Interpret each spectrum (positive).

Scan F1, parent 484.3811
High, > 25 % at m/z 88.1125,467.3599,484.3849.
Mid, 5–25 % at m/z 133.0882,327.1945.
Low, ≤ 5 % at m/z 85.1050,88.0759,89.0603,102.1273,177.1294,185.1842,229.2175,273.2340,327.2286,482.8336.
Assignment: By mass alone: 89.0603 C4H9O2+, 88.1125 C5H14N+, 88.0759 C4H10NO+. Eluted at 1.2 min.

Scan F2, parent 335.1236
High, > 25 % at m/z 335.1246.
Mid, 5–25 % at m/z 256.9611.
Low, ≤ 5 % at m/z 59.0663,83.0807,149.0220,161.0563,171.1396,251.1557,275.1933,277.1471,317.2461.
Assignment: Best ion formula, uncertain: C19H20NaO4+. This ion alone may not settle the call. Eluted at 1.4 min.

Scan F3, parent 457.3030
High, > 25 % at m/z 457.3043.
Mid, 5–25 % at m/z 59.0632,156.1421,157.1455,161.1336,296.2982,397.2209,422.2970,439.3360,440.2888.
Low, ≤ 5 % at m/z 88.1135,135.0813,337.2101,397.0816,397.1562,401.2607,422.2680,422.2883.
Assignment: Neutral losses: H2O + NH3 to 422.2680. Eluted at 1.5 min.

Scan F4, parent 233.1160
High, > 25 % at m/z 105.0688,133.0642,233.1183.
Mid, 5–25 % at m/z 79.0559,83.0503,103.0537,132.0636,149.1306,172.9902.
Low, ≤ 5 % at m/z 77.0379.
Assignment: Best ion formula, uncertain: C14H17O3+. Confidence 0.73. Eluted at 1.3 min.
Peak formulas, by exact mass: 77.0379: C6H5+; 103.0537: C8H7+; 105.0688: C8H9+; 133.0642: C9H9O+; 233.1183: C14H17O3+ (precursor)

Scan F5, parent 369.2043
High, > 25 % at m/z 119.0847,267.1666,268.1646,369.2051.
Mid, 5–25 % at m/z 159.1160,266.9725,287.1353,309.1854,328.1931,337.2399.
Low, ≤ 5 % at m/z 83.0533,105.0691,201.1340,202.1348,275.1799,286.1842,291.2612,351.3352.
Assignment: By mass alone: 159.1160 C12H15+, 119.0847 C9H11+, 105.0691 C8H9+. Eluted at 1.5 min.

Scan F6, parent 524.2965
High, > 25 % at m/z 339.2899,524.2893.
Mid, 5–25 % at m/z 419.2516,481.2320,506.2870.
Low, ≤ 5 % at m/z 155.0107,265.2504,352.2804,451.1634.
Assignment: Neutral losses: H2O to 506.2870. Formula candidates: C26H42N3O8+, score 0.15. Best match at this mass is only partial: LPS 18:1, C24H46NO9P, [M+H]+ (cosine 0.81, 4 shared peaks). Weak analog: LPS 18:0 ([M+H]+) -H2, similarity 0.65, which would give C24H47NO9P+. Eluted at 1.3 min.

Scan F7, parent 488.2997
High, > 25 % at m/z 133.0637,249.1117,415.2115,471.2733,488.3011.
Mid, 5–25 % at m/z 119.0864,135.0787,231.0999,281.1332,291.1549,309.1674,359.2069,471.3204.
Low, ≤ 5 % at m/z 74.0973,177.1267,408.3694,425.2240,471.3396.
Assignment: Best ion formula, uncertain: C28H42NO6+. Confidence 0.89. Eluted at 1.2 min.
Peak formulas, by exact mass: 133.0637: C9H9O+; 177.1267: C12H17O+; 231.0999: C14H15O3+; 249.1117: C14H17O4+; 309.1674: C17H25O5+; 359.2069: C21H29NO4+•; 415.2115: C24H31O6+; 471.2733: C28H39O6+; 488.3011: C28H42NO6+ (precursor)

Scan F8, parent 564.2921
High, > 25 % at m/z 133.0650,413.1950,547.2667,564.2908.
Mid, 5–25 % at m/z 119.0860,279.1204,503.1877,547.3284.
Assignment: Ion C33H42NO7+, likely [M+NH4]+ of C33H38O7; structure open. Confidence 0.77. Eluted at 1.4 min.
Peak formulas, by exact mass: 119.0860: C9H11+; 133.0650: C9H9O+; 413.1950: C24H29O6+; 547.2667: C33H39O7+; 564.2908: C33H42NO7+ (precursor)

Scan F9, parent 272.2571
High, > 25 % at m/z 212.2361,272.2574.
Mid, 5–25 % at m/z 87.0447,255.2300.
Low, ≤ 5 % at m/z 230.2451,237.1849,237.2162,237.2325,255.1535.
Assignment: Neutral losses: NH3 to 255.2300, C2H4O2 to 212.2361. Formula candidates: C16H34NO2+, score 0.88. The first would be C16H33NO2 as [M+H]+. If C16H34NO2+: peaks explained: 255.2300 C16H31O2+, 212.2361 C14H30N+, 87.0447 C4H7O2+. Eluted at 1.3 min.

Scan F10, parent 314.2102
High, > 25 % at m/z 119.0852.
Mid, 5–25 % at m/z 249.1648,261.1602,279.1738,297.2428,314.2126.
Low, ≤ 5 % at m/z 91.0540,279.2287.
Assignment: Ion C20H28NO2+, likely [M+NH4]+ of C20H24O2; structure open. Confidence 0.79. Eluted at 1.3 min.
Peak formulas, by exact mass: 91.0540: C7H7+; 119.0852: C9H11+; 249.1648: C19H21+; 279.1738: C20H23O+; 314.2126: C20H28NO2+ (precursor)

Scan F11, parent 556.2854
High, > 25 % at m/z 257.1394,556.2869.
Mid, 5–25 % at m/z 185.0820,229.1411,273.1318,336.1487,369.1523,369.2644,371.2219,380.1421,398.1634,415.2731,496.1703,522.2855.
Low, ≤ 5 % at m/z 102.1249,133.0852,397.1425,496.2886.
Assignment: Best ion formula, uncertain: C29H43NNaO8+. This ion alone may not settle the call. Confidence 0.75. Eluted at 1.3 min.
Peak formulas, by exact mass: 229.1411: C10H22NaO4+; 257.1394: C13H21O5+; 369.2644: C21H37O5+; 371.2219: C23H31O4+; 380.1421: C17H25NaO8+•; 415.2731: C25H37NO4+•; 556.2869: C29H43NNaO8+ (precursor)

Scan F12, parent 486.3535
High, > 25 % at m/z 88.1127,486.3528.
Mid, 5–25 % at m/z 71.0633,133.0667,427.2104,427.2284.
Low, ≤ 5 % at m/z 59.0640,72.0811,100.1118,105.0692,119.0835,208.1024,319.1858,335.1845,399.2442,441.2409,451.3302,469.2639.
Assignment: By mass alone: 105.0692 C8H9+, 100.1118 C6H14N+, 88.1127 C5H14N+, 72.0811 C4H10N+. Eluted at 1.2 min.

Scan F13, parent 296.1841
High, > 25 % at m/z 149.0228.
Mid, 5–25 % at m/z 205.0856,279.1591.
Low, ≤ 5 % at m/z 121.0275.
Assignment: Likely Dibutyl phthalate, CCCCOC(=O)c1ccccc1C(=O)OCCCC or a close isomer (C16H22O4, [M+NH4]+). Class: Benzene and substituted derivatives. Confidence 0.90. Eluted at 1.5 min.
Chance of each structure for C16H22O4 [M+NH4]+: Dibutyl phthalate, CCCCOC(=O)c1ccccc1C(=O)OCCCC (0.45); Diisobutyl phthalate, CC(C)COC(=O)c1ccccc1C(=O)OCC(C)C (0.03); other (0.52)
Peak formulas, by exact mass: 149.0228: C8H5O3+; 279.1591: C16H23O4+

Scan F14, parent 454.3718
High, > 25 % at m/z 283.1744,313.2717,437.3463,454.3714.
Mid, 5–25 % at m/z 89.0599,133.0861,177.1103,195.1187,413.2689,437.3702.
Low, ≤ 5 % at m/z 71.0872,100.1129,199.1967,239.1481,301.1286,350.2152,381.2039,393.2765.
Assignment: Neutral losses: NH3 to 437.3463. By mass alone: 133.0861 C6H13O3+, 89.0599 C4H9O2+. Eluted at 1.5 min.

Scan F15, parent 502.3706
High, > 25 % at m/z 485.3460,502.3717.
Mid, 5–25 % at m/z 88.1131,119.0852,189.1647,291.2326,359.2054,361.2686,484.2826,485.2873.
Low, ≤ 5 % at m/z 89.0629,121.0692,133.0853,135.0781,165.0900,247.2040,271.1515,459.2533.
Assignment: Ion C27H52NO7+, likely [M+NH4]+ of C27H48O7; structure open. This scan alone may not settle the call. Confidence 0.81. Eluted at 1.5 min.
Chance of each structure for C27H48O7 [M+NH4]+: CCCCCCC(C)(C)c1ccc(OCCOCCOCCOCCOCCOCCO)cc1 (0.11); CCCCCCCCCc1ccc(OCCOCCOCCOCCOCCOCCO)cc1 (0.10); other (0.79)
Peak formulas, by exact mass: 119.0852: C9H11+; 165.0900: C10H13O2+; 247.2040: C17H27O+; 359.2054: C18H31O7+; 485.3460: C27H49O7+; 502.3717: C27H52NO7+ (precursor)

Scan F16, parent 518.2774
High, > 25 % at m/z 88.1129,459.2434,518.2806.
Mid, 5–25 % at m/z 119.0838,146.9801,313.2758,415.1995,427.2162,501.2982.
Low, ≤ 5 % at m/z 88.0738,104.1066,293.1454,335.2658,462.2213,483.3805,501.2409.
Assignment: Neutral losses: C3H9NO2 to 427.2162. By mass alone: 88.1129 C5H14N+. Eluted at 1.4 min.

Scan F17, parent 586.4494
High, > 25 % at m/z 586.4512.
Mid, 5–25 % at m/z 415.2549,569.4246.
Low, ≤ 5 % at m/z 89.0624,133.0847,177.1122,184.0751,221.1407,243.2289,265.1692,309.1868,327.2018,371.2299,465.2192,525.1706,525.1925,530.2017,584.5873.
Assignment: Ion C29H64NO10+, likely [M+NH4]+ of C29H60O10; structure open. This scan alone may not settle the call. Confidence 0.86. Eluted at 1.4 min.
Chance of each structure for C29H60O10 [M+NH4]+: CCCCCCCCCCCOCCOCCOCCOCCOCCOCCOCCOCCOCCO (0.44); other (0.56)
Peak formulas, by exact mass: 177.1122: C8H17O4+; 184.0751: C12H10NO+; 327.2018: C14H31O8+; 415.2549: C18H39O10+; 569.4246: C29H61O10+; 586.4512: C29H64NO10+ (precursor)

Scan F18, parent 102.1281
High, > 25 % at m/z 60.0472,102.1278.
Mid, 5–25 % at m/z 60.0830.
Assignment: Best ion formula, uncertain: C6H16N+. Eluted at 1.4 min.

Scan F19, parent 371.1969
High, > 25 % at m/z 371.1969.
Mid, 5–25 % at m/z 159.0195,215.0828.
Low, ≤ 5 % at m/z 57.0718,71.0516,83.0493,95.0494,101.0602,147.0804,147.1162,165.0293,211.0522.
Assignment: Reads as metal adduct ion. Confidence 0.51. Eluted at 1.3 min.

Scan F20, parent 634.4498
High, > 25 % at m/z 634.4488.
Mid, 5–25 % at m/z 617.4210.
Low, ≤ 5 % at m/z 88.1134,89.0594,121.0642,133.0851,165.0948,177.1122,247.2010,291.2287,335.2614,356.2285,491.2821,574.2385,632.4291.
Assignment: Best ion formula, uncertain: C33H64NO10+. The call may need more than this one scan. Eluted at 1.3 min.

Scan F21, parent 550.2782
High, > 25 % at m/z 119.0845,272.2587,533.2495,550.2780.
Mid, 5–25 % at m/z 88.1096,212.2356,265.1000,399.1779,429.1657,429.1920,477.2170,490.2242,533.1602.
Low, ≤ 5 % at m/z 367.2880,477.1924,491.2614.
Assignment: Best ion formula, uncertain: C32H40NO7+. Confidence 0.58. Eluted at 1.3 min.
Peak formulas, by exact mass: 119.0845: C9H11+; 265.1000: C21H13+; 399.1779: C23H27O6+; 429.1920: C24H29O7+; 477.1924: C28H29O7+; 490.2242: C29H32NO6+; 533.2495: C32H37O7+; 550.2780: C32H40NO7+ (precursor)

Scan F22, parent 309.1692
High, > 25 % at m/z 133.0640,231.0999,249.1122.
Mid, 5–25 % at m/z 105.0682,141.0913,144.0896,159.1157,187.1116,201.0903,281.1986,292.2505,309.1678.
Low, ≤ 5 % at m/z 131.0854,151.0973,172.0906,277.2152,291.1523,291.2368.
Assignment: Ion C17H25O5+, likely [M+H]+ of C17H24O5; structure open. Confidence 0.84. Eluted at 1.3 min.
Peak formulas, by exact mass: 131.0854: C10H11+; 133.0640: C9H9O+; 141.0913: C8H13O2+; 159.1157: C12H15+; 187.1116: C13H15O+; 231.0999: C14H15O3+; 249.1122: C14H17O4+; 309.1678: C17H25O5+ (precursor)

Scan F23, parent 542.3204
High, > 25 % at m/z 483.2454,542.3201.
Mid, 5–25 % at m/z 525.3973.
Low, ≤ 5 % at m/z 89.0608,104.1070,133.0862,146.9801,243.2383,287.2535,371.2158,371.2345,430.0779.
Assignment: Ion C26H50NNaO7P+, likely [M+Na]+ of C26H50NO7P; structure open. Class: Glycerophospholipids. Confidence 0.94. Eluted at 1.4 min.
Peak formulas, by exact mass: 104.1070: C5H14NO+; 371.2345: C20H36O4P+; 483.2454: C23H41NaO7P+; 542.3201: C26H50NNaO7P+ (precursor)

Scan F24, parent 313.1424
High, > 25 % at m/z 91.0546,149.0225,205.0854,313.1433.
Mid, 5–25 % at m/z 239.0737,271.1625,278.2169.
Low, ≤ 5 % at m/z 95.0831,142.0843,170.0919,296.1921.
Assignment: Best ion formula, uncertain: C19H21O4+. The call may need more than this one scan. Confidence 0.68. Eluted at 1.4 min.
Chance of each structure for C19H20O4 [M+H]+: Benzyl butyl phthalate, CCCCOC(=O)c1ccccc1C(=O)OCc1ccccc1 (0.56); other (0.44)
Peak formulas, by exact mass: 91.0546: C7H7+; 149.0225: C8H5O3+; 205.0854: C12H13O3+; 313.1433: C19H21O4+ (precursor)

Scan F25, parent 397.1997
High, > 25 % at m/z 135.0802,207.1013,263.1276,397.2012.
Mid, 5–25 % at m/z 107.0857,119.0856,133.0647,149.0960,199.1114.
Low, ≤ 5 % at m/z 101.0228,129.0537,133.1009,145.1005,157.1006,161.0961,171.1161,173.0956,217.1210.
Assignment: Best ion formula, uncertain: C24H29O5+. Confidence 0.58. Eluted at 1.2 min.
Chance of each structure for C24H30O6 [M+H-H2O]+: Dimethyldibenzylidene sorbitol, Cc1ccc(C2OC3COC(c4ccc(C)c(C)c4)OC3C(C(O)CO)O2)cc1C (0.10); Cc1cc(C)cc(C2OC3COC(c4cc(C)cc(C)c4)OC3C(C(O)CO)O2)c1 (0.03); other (0.87)
Peak formulas, by exact mass: 101.0228: C4H5O3+; 107.0857: C8H11+; 119.0856: C9H11+; 129.0537: C6H9O3+; 133.0647: C9H9O+; 133.1009: C10H13+; 135.0802: C9H11O+; 145.1005: C11H13+; 149.0960: C10H13O+; 157.1006: C12H13+; 161.0961: C11H13O+; 171.1161: C13H15+; 173.0956: C12H13O+; 199.1114: C14H15O+; 207.1013: C12H15O3+; 217.1210: C14H17O2+; 263.1276: C15H19O4+; 397.2012: C24H29O5+ (precursor)

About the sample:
Species: Mus musculus
This injection: treatment: high-fat diet plus streptozotocin; time: 16 weeks of age; material: sciatic nerve; strain: C57BL/6
Study: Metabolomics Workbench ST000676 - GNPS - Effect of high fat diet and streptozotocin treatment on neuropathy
